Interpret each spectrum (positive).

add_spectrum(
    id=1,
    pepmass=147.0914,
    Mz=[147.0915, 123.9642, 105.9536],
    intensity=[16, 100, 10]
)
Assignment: Reads as inorganic or metal-containing ion. (p = 0.80). tR 9.4 min.

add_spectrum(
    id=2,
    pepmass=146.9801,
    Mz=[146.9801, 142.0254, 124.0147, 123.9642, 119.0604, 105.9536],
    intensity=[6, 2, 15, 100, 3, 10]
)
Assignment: Reads as inorganic or metal-containing ion. A better scan would help confirm this. (p = 0.78). tR 9.8 min.

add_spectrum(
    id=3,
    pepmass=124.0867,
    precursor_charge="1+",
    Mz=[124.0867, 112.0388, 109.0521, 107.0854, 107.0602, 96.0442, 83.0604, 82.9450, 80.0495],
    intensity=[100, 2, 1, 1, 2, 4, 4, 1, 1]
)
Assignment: Composition C6H10N3+; not identified further. A better scan would help confirm this. tR 7.2 min.

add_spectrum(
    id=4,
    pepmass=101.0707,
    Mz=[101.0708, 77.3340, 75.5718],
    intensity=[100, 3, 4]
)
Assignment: Best ion formula, uncertain: C4H9N2O+. A better scan would help confirm this. tR 8.3 min.

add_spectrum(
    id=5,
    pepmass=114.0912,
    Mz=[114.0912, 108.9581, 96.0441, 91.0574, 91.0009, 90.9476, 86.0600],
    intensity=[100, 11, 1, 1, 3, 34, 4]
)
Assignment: Composition C6H12NO+; not identified further. tR 9.9 min.

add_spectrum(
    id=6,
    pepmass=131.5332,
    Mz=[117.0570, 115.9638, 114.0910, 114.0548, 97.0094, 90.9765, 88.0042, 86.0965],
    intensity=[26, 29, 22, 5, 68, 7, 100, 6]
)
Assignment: Formula: undetermined. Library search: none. tR 7.6 min.

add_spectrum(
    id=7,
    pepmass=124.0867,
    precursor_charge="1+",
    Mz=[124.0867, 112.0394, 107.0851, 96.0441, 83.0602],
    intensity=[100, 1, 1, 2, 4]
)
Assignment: Composition C6H10N3+; not identified further. tR 9.6 min.

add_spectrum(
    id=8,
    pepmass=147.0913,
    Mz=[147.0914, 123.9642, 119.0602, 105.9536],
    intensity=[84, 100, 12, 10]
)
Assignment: Best ion formula, uncertain: C9H11N2+. Much of the strong signal is not assigned to this ion. tR 7.2 min.

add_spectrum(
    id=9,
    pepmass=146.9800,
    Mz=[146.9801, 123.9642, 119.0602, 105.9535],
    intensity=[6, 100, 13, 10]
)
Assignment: Reads as inorganic or metal-containing ion. (p = 0.65). tR 7.3 min.

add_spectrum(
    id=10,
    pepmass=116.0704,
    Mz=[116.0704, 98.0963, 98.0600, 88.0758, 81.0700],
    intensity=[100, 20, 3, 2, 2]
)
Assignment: Best ion formula, uncertain: C5H10NO2+. tR 7.2 min.

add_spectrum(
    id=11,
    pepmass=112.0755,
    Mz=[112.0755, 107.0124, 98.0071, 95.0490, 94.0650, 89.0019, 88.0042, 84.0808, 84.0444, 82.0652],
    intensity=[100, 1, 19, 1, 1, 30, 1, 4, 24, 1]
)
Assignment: Best ion formula, uncertain: C6H10NO+. tR 9.8 min.

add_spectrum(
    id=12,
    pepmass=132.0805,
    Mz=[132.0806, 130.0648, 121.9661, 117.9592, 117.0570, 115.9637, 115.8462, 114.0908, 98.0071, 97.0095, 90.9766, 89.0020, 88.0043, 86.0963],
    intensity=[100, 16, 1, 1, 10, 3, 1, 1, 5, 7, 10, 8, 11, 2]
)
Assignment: Composition C9H10N+; not identified further. tR 8.7 min.

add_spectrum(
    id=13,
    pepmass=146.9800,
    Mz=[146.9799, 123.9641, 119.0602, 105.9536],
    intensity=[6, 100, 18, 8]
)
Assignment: Probably not a sample metabolite as such: magnesium adduct ion, MgC2H4N2O2Cl+. (p = 0.69). tR 7.7 min.

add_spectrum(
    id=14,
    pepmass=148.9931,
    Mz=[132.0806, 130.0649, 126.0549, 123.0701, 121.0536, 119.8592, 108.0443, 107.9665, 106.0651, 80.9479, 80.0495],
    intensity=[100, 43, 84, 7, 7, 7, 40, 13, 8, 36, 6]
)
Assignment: Reads as inorganic or metal-containing ion. A better scan would help confirm this. (p = 0.72). tR 7.6 min.

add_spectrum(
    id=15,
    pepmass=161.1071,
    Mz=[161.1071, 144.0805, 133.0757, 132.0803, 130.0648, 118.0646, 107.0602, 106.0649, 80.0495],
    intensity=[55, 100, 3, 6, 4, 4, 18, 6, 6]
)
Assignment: [M+H]+ of C10H12N2; probably Anatabine, C1=CCC(c2cccnc2)NC1 or a near isomer. (p = 0.84). tR 6.7 min.
Possible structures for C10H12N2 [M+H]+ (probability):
  Anatabine, C1=CCC(c2cccnc2)NC1, p=0.44
  other, p=0.56
Fragment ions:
  161.1071 precursor
  144.0805 C10H10N+
  132.0803 C9H10N+
  107.0602 C6H7N2+
  106.0649 C7H8N+
  80.0495 C5H6N+

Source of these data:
Instrument: Q Exactive
Run details: method: C18 reverse phase, ESI positive, Q Exactive; run type: standard; extract: methanol-water (1:1); material: tobacco stain extract
Dataset: phase2 1000 teeth
